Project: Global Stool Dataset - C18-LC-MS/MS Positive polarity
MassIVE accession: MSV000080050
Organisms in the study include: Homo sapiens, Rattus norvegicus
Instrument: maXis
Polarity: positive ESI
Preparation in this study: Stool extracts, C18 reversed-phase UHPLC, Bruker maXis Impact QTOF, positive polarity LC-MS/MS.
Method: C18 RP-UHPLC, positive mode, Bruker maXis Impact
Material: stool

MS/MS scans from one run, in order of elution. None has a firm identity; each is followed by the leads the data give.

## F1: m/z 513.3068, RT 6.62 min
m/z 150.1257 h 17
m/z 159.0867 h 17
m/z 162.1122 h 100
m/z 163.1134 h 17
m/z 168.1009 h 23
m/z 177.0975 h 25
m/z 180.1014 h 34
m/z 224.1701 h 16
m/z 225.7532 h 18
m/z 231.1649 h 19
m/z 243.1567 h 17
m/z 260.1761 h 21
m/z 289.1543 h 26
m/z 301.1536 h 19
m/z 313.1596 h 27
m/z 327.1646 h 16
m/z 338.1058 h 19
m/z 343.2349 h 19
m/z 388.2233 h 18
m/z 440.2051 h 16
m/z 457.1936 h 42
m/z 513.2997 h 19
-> Low-mass fragments fit 162.1122 C7H16NO3+. No confident formula. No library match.

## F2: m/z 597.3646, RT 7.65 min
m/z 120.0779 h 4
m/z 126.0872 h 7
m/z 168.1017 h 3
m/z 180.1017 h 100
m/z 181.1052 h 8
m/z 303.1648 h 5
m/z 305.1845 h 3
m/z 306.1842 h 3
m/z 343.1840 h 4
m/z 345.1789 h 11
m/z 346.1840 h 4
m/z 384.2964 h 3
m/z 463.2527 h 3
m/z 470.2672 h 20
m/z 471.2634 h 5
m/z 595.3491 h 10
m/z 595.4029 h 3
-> Fragments: 470.2672 C31H36NO3+, 345.1789 C19H25N2O4+, 303.1648 C12H23N4O5+, 180.1017 C10H14NO2+. Likely formula C33H48N4O6 ([M+H]+, ion C33H49N4O6+). Class: Tetrapyrroles and derivatives. Estimated probability 0.87.
Structure candidates for C33H48N4O6 [M+H]+, most likely first: Stercobilinogen, CCC1C(=O)NC(Cc2[nH]c(Cc3[nH]c(CC4NC(=O)C(C)C4CC)c(C)c3CCC(=O)O)c(CCC(=O)O)c2C)C1C 61%; something else 39%

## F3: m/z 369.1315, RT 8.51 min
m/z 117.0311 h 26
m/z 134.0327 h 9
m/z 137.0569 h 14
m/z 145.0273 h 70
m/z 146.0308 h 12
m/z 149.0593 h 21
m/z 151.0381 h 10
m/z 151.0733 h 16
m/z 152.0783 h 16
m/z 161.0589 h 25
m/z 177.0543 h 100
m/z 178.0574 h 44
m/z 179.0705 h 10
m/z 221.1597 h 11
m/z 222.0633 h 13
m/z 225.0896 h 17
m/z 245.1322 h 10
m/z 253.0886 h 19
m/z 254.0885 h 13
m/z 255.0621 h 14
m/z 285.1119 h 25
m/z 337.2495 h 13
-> Fragments: 285.1119 C17H17O4+, 177.0543 C10H9O3+, 145.0273 C9H5O2+. [M+H]+ of C21H20O6; a weak lead is curcumin, COc1cc(C=CC(=O)CC(=O)C=Cc2ccc(O)c(OC)c2)ccc1O or something close to it. Estimated probability 0.58.

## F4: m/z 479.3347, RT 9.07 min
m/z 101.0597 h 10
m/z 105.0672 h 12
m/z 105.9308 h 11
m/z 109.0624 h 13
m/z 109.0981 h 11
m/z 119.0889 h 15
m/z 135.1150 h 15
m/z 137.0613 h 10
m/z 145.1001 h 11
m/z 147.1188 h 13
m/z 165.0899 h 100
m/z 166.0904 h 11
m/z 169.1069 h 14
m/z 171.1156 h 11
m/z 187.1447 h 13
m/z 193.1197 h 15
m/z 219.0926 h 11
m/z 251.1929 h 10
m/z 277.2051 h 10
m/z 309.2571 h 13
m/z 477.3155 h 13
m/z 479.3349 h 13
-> Low-mass fragments fit 171.1156 C13H15+, 169.1069 C7H13N4O+, 145.1001 C11H13+. No confident formula. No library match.

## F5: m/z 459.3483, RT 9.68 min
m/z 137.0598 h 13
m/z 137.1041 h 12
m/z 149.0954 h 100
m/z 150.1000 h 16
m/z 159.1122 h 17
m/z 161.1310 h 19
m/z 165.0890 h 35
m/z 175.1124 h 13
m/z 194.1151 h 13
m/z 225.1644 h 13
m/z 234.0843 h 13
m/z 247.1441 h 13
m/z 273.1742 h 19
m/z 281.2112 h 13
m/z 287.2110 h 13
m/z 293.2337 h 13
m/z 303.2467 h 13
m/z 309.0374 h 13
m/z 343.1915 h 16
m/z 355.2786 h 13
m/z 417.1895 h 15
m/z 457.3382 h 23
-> Best ion formula, uncertain: C29H47O4+. This scan alone may not settle the call. Much of the strong signal is not assigned to this ion.

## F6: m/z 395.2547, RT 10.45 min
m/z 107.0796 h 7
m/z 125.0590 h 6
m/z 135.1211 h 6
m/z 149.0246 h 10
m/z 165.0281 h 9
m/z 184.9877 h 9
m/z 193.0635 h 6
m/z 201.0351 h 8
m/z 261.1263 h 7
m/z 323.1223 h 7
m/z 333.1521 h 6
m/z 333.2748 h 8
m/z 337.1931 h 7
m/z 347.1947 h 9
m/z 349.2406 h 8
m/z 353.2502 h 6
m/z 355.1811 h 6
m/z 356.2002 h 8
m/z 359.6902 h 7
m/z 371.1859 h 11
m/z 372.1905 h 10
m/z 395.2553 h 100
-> The ion is C24H36NaO3+. This ion alone may not settle the call.

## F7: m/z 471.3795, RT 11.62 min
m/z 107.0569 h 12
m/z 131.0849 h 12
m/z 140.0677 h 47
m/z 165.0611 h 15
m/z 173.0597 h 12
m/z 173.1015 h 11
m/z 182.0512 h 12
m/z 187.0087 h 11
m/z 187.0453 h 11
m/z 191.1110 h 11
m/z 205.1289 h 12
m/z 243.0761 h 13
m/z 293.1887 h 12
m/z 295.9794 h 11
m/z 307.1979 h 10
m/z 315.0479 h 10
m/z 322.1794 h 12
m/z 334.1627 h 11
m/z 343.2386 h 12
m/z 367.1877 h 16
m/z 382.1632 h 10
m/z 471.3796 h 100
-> Low-mass fragments fit 131.0849 C10H11+. No confident formula. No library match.
